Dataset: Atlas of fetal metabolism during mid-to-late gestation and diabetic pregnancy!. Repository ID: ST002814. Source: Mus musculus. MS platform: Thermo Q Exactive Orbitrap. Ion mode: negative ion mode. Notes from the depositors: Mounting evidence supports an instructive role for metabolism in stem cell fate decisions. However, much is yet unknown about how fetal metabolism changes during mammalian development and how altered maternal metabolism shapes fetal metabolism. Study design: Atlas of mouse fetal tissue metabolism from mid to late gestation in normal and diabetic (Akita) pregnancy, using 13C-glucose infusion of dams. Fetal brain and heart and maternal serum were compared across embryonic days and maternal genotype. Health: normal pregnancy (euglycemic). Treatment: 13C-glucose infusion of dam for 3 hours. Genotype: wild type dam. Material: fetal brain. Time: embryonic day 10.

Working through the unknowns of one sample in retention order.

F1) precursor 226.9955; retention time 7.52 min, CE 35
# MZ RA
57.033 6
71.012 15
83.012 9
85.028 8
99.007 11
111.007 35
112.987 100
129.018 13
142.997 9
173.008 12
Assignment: Ion formula C6H8ClO7-; adduct and structure open. Another ion of the same compound would help confirm this.

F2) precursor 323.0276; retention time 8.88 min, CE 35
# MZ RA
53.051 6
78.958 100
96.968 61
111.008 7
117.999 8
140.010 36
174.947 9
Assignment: Ion formula probably C9H12N2O9P-.

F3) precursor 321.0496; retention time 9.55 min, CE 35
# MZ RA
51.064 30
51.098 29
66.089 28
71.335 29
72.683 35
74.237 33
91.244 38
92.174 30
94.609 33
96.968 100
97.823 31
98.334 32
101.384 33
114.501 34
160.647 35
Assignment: Ion formula probably C10H14N2O8P-. A better scan would help confirm this. Some main peaks are unassigned, so the spectrum may be mixed.

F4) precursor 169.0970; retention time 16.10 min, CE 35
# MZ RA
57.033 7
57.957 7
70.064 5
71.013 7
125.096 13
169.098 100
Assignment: Ion formula probably C8H13N2O2-. The call may need more than this one scan.

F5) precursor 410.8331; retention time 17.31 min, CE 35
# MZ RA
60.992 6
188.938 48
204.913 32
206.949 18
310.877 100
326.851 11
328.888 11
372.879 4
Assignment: Reads as inorganic or metal-containing ion. (p = 0.80)
